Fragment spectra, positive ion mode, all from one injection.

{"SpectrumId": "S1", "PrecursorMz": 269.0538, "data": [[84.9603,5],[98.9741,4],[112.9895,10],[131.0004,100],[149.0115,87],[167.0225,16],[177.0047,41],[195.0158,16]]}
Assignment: Reads as metal adduct ion. Eluted at 3.5 min.

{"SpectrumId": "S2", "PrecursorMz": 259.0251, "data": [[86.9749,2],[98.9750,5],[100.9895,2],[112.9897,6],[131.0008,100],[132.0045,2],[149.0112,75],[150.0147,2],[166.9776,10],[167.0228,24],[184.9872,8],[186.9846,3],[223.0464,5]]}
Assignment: Reads as metal adduct ion. Eluted at 5.4 min.

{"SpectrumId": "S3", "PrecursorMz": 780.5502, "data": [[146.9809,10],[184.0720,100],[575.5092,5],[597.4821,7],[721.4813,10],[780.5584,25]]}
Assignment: Tentative composition C42H80NNaO8P+. Eluted at 8.6 min.
Peak assignments: 146.9809: C2H5NaO4P+

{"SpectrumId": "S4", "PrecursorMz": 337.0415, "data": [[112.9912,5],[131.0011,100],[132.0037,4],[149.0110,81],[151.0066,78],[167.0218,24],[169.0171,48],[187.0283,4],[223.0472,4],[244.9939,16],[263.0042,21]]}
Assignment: Reads as metal adduct ion. Eluted at 4.4 min.

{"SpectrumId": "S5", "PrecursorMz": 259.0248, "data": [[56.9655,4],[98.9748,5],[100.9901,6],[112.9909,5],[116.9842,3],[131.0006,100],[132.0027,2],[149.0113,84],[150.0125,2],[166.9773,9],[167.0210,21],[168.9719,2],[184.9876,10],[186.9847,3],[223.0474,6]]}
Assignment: Reads as metal adduct ion. Eluted at 7.0 min.

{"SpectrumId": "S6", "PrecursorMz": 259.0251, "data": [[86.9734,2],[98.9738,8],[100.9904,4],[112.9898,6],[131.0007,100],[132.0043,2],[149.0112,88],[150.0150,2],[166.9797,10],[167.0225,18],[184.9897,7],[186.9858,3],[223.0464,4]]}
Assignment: Reads as metal adduct ion. Eluted at 6.4 min.

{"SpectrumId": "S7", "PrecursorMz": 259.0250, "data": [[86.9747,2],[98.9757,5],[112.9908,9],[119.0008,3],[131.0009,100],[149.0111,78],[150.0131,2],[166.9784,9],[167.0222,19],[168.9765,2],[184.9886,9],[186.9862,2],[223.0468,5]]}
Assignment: Reads as metal adduct ion. Eluted at 5.9 min.

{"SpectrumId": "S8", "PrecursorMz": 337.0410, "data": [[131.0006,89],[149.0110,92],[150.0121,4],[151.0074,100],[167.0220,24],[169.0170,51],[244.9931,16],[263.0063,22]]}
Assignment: Reads as metal adduct ion. Eluted at 4.9 min.

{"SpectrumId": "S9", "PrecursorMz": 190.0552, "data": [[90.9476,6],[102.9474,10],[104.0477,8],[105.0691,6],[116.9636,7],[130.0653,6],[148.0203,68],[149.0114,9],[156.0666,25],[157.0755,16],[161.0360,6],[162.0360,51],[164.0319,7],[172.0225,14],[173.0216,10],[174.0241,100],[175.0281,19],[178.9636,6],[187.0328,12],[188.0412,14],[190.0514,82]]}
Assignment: Precursor loses H2S to 156.0666. Fragments with one fitting formula: 130.0653 C9H8N+. Eluted at 4.0 min.

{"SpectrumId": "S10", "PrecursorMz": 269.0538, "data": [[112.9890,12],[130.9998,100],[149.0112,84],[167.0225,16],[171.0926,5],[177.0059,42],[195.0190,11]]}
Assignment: Reads as metal adduct ion. Eluted at 3.5 min.

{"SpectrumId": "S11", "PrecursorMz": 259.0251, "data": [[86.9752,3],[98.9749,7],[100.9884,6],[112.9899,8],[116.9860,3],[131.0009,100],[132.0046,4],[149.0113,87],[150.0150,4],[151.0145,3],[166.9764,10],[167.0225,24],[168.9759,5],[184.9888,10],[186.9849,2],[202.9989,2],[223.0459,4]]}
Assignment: Reads as metal adduct ion. Eluted at 4.9 min.

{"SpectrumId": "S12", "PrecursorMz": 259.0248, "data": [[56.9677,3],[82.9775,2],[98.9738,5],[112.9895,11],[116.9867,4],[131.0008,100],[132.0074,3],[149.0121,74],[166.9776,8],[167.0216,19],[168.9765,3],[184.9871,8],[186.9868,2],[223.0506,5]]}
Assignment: Reads as metal adduct ion. Eluted at 3.8 min.

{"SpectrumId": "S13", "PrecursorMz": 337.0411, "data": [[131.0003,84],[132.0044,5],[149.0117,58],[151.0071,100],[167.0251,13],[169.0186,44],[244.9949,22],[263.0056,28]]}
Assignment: Reads as metal adduct ion. Eluted at 5.9 min.

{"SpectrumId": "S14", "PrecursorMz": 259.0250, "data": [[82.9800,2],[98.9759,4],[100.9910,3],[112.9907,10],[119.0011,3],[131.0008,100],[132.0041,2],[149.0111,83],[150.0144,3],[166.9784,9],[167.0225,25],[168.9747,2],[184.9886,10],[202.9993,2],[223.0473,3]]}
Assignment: Reads as metal adduct ion. Eluted at 4.3 min.

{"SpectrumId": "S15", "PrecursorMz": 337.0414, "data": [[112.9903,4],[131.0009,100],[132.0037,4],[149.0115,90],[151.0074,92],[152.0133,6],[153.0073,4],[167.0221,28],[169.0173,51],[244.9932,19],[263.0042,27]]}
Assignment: Reads as metal adduct ion. Eluted at 3.8 min.

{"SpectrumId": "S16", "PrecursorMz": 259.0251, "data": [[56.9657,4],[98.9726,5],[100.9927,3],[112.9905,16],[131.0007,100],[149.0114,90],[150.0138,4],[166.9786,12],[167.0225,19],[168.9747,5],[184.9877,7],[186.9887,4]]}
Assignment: Reads as metal adduct ion. Eluted at 7.5 min.

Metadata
Species: Mus musculus
MS platform: maXis
Study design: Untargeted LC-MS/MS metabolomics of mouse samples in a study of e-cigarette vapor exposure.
Sample: method: C18 reversed-phase UHPLC, positive mode, maXis Impact; extract: methanol
Study: SEED - - E-cig
Accession: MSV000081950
